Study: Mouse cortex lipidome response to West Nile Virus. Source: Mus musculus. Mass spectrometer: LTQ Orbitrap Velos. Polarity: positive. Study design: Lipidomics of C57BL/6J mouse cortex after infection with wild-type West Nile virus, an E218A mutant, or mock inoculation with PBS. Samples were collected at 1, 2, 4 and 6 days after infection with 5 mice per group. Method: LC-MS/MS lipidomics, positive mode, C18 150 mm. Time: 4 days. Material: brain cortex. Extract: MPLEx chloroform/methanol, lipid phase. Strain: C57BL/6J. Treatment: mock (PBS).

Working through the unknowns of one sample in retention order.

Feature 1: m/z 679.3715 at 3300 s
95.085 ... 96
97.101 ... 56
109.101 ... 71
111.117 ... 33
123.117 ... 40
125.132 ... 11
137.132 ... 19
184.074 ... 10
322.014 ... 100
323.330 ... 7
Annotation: Low-mass fragments fit 137.132 C10H17+, 125.132 C9H17+, 123.117 C9H15+, 111.117 C8H15+, 109.101 C8H13+, 97.101 C7H13+, 95.085 C7H11+.

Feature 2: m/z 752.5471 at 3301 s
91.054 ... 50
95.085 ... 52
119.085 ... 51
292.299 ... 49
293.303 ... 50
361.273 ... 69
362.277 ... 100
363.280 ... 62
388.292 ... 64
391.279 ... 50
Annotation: Tentative composition C43H77NO7P+. What was isolated is the M+2 isotope of that ion.

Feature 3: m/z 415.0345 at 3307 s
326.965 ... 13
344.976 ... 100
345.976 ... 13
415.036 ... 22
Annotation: Reads as inorganic or metal-containing ion.

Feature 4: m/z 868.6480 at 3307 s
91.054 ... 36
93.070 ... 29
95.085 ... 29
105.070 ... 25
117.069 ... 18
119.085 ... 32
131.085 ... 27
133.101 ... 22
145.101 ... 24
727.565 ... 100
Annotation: Low-mass fragments fit 145.101 C11H13+, 133.101 C10H13+, 131.085 C10H11+, 119.085 C9H11+, 117.069 C9H9+, 105.070 C8H9+, 95.085 C7H11+, 93.070 C7H9+, 91.054 C7H7+.

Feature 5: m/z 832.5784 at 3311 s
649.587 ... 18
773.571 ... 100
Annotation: Tentative composition C46H84NNaO8P+. Likely class: Glycerophospholipids. This scan alone may not settle the call.

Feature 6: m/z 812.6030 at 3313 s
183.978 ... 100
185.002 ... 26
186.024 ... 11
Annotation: Tentative composition C46H85NO8P+. What was isolated is the M+2 isotope of that ion.

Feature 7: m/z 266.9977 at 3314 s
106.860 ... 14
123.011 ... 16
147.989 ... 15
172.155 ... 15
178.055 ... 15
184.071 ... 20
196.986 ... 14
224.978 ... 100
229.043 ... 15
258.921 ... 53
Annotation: Reads as inorganic or metal-containing ion. This scan alone may not settle the call.

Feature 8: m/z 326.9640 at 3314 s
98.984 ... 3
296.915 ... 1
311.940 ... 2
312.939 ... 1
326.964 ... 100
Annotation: Reads as inorganic or metal-containing ion. This scan alone may not settle the call.

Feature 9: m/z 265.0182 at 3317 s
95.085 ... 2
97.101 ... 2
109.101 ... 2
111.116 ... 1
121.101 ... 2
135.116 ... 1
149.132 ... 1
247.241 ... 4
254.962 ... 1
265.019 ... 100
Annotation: Unassigned.

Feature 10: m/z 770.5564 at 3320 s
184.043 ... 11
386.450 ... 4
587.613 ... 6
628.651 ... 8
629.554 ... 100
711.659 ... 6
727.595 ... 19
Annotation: Tentative composition C43H79NO8P+. What was isolated is the M+2 isotope of that ion.

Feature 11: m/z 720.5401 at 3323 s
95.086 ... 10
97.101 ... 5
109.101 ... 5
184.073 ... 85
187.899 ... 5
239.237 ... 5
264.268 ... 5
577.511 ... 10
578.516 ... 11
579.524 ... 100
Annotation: Tentative composition C39H77NO8P+. What was isolated is the M+2 isotope of that ion.

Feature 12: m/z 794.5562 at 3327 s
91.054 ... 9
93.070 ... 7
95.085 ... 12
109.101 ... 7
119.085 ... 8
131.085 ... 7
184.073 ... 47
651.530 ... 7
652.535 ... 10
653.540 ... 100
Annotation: Mass differences fit C2H8NO4P to 653.540. Low-mass fragments fit 131.085 C10H11+, 119.085 C9H11+, 109.101 C8H13+, 95.085 C7H11+, 93.070 C7H9+, 91.054 C7H7+.

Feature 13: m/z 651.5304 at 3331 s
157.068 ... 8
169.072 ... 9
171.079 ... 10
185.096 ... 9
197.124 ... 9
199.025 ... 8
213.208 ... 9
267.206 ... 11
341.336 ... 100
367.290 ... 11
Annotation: The ion is C43H71O4+. This scan alone may not settle the call. Some main peaks are unassigned, so the spectrum may be mixed.

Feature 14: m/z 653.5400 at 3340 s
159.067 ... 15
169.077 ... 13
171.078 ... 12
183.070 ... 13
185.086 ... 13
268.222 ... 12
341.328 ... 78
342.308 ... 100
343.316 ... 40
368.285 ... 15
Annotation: Tentative composition C43H71O4+. What was isolated is the M+2 isotope of that ion.

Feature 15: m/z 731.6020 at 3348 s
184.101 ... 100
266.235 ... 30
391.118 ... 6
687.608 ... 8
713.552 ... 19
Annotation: Tentative composition C41H84N2O6P+.

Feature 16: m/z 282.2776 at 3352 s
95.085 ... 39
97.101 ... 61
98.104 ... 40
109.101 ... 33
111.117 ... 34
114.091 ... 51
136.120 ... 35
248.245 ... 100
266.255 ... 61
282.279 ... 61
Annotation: The ion is C18H36NO+.
Annotated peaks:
- 95.085: C7H11+
- 97.101: C7H13+
- 109.101: C8H13+
- 111.117: C8H15+
- 114.091: C6H12NO+
- 282.279: precursor

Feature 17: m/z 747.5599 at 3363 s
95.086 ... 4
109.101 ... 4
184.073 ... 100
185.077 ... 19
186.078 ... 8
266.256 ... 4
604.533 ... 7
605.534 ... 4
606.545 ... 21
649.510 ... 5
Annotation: Tentative composition C40H80N2O8P+. This scan alone may not settle the call.
Annotated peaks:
- 95.086: C7H11+
- 109.101: C8H13+
- 184.073: C5H15NO4P+
- 606.545: C38H72NO4+

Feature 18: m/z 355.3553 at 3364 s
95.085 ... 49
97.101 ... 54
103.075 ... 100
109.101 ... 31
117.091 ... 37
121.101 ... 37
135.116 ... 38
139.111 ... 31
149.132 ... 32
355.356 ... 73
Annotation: [M+H]+ of C23H46O2; a weak lead is Methyl behenate, CCCCCCCCCCCCCCCCCCCCCC(=O)OC or something close to it. Likely class: Fatty Acyls.
Ranked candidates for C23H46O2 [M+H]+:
- Methyl behenate, CCCCCCCCCCCCCCCCCCCCCC(=O)OC (0.41)
- other (0.59)
Annotated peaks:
- 95.085: C7H11+
- 97.101: C7H13+
- 103.075: C5H11O2+
- 109.101: C8H13+
- 117.091: C6H13O2+
- 121.101: C9H13+
- 135.116: C10H15+
- 139.111: C9H15O+
- 149.132: C11H17+
- 355.356: precursor

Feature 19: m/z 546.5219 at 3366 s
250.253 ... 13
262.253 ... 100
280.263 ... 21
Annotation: A weak lead: Cer 36:2;O2, C36H69NO3, [M+H-H2O]+.
Annotated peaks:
- 250.253: C17H32N+
- 262.253: C18H32N+
- 280.263: C18H34NO+

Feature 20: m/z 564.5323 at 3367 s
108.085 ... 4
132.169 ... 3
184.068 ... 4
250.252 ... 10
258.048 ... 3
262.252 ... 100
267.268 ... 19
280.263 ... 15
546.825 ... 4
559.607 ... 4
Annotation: A weak lead: Cer 36:2;O2, C36H69NO3, [M+H]+.
Annotated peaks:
- 250.252: C17H32N+
- 262.252: C18H32N+
- 267.268: C18H35O+
- 280.263: C18H34NO+

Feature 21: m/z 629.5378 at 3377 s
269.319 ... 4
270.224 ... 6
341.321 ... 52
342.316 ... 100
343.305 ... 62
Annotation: Tentative composition C41H71O4+. What was isolated is the M+2 isotope of that ion.

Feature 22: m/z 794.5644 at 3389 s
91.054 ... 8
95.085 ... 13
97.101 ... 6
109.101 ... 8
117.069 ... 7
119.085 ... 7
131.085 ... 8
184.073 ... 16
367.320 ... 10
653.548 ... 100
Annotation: The ion is C45H81NO8P+.

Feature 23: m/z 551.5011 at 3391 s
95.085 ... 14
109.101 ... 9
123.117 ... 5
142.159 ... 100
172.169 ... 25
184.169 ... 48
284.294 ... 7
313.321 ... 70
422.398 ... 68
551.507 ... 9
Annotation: Tentative composition C35H67O4+. This scan alone may not settle the call. Some main peaks are unassigned, so the spectrum may be mixed.

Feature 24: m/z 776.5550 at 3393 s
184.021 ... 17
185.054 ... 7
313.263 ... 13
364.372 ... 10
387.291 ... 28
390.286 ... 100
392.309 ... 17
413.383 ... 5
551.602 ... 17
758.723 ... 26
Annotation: Tentative composition C45H79NO7P+.

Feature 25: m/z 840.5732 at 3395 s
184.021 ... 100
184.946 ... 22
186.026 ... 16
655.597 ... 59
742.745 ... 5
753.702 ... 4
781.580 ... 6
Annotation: Tentative composition C46H83NO10P+. This scan alone may not settle the call.

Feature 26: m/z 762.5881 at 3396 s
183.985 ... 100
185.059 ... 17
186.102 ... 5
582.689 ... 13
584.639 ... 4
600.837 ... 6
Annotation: Tentative composition C42H83NO8P+. What was isolated is the M+2 isotope of that ion.

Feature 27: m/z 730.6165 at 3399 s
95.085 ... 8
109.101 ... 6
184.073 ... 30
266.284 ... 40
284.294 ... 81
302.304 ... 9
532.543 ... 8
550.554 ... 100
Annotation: Probably HexCer 36:0;O2, C42H83NO8, as [M+H]+.
Annotated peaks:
- 95.085: C7H11+
- 109.101: C8H13+
- 184.073: C9H12O4+•
- 266.284: C18H36N+
- 284.294: C18H38NO+
- 302.304: C18H40NO2+
- 532.543: C36H70NO+
- 550.554: C36H72NO2+

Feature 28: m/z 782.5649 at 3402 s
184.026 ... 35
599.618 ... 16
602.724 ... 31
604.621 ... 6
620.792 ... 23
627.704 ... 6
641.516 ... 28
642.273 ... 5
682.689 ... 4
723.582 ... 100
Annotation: Tentative composition C44H81NO8P+. This scan alone may not settle the call.

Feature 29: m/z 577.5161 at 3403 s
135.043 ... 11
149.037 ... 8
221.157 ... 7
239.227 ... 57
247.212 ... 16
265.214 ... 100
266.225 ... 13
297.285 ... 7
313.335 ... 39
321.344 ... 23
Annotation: Tentative composition C37H69O4+.

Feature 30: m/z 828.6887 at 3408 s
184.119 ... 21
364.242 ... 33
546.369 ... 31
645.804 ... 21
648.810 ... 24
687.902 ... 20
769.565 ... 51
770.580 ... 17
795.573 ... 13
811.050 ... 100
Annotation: Tentative composition C48H94NO9+. This scan alone may not settle the call.

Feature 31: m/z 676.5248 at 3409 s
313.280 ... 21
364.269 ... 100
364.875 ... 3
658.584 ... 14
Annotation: Tentative composition C37H75NO7P+. This scan alone may not settle the call.

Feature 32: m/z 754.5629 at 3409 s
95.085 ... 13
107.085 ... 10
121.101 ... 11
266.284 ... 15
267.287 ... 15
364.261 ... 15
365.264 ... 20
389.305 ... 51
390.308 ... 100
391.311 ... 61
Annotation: Low-mass fragments fit 121.101 C9H13+, 107.085 C8H11+, 95.085 C7H11+.

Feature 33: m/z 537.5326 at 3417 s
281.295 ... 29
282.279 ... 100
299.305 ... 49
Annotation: Likely N-[2-(hexadecanoylamino)ethyl]hexadecanamide, CCCCCCCCCCCCCCCC(=O)NCCNC(=O)CCCCCCCCCCCCCCC or a close isomer (C34H68N2O2, [M+H]+). Likely class: Fatty Acyls.
Ranked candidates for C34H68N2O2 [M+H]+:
- N-[2-(hexadecanoylamino)ethyl]hexadecanamide, CCCCCCCCCCCCCCCC(=O)NCCNC(=O)CCCCCCCCCCCCCCC (0.73)
- 2-hexyl-N-[2-(2-hexyldecanoylamino)ethyl]decanamide, CCCCCCCCC(CCCCCC)C(=O)NCCNC(=O)C(CCCCCC)CCCCCCCC (0.04)
- other (0.23)
Annotated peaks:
- 281.295: C18H37N2+
- 282.279: C18H36NO+
- 299.305: C18H39N2O+

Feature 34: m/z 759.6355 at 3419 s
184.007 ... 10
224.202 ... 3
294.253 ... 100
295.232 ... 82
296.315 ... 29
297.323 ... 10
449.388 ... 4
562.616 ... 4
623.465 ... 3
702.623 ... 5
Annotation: Tentative composition C43H88N2O6P+. This scan alone may not settle the call.
